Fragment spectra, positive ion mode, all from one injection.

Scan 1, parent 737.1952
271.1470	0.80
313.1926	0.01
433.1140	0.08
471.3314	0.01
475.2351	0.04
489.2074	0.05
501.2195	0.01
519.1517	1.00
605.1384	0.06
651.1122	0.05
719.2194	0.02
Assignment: Formula candidates: C34H38KN2O14+ 0.17. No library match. Retention time: 3021 s. Energy setting: 35.

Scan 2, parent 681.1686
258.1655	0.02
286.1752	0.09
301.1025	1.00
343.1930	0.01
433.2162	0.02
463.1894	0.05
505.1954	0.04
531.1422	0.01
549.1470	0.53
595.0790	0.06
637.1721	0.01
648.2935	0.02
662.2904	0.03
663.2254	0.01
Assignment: Ion formula probably C30H33O18+. A better scan would help confirm this. Confidence 0.73. Retention time: 3036 s. Energy setting: 35.
Structure candidates for C30H32O18 [M+H]+, most likely first: Chrysoeriol 7-O-(6''-malonyl-apiosyl-glucoside), COc1cc(-c2cc(=O)c3c(O)cc(OC4OC(COC(=O)CC(=O)O)C(O)C(O)C4OC4OCC(O)(CO)C4O)cc3o2)ccc1O, p=0.10; other, p=0.90

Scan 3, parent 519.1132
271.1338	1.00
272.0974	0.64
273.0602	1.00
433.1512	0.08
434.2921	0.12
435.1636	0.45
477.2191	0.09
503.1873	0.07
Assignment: Ion formula probably C24H23O13+. A better scan would help confirm this. Confidence 0.88. Retention time: 3008 s. Energy setting: 35.
Structure candidates, most likely first: Pelargonidin 3-O-(6-O-malonyl-glucoside), O=C(O)CC(=O)OCC1OC(Oc2cc3c(O)cc(O)cc3[o+]c2-c2ccc(O)cc2)C(O)C(O)C1O as [M]+, p=0.07; Malonylgenistin, O=C(O)CC(=O)OCC1OC(Oc2cc(O)c3c(=O)c(-c4ccc(O)cc4)coc3c2)C(O)C(O)C1O as [M+H]+, p=0.03; other, p=0.90

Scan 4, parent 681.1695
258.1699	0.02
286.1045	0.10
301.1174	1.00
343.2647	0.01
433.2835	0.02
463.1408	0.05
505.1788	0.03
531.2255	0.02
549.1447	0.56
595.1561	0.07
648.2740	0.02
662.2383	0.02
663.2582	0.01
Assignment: Ion formula probably C30H33O18+. A better scan would help confirm this. Some main peaks are unassigned, so the spectrum may be mixed. Retention time: 3007 s. Energy setting: 35.

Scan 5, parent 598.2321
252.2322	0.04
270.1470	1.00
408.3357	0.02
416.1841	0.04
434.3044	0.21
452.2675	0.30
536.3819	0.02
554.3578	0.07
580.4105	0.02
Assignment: Formula candidates: C28H42NO9P2+ 0.08. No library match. Retention time: 3012 s. Energy setting: 35.

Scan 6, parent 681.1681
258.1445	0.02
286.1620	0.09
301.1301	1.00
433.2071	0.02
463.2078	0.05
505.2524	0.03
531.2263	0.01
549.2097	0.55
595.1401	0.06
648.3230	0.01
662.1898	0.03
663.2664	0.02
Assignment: Ion formula probably C30H33O18+. A better scan would help confirm this. Retention time: 3034 s. Energy setting: 35.

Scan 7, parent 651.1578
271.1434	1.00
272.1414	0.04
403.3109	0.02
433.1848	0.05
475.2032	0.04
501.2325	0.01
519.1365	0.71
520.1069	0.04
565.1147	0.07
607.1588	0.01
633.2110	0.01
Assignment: No confident formula. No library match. Retention time: 3031 s. Energy setting: 35.

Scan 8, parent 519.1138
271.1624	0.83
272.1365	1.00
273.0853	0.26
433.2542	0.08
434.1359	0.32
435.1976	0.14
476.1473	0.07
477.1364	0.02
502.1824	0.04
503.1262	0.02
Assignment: Ion formula probably C24H23O13+. A better scan would help confirm this. Some main peaks are unassigned, so the spectrum may be mixed. Retention time: 3010 s. Energy setting: 35.

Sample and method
Listed for the study as a whole: Petroselinum crispum, blank sample
Instrument: LTQ-FT (Thermo Fisher Scientific)
Sample metadata: organism: Petroselinum crispum; cultivar: Paramount; treatment: cultivation shelf grown; tissue: shoot
Project: LC-MS analysis of parsley
Repository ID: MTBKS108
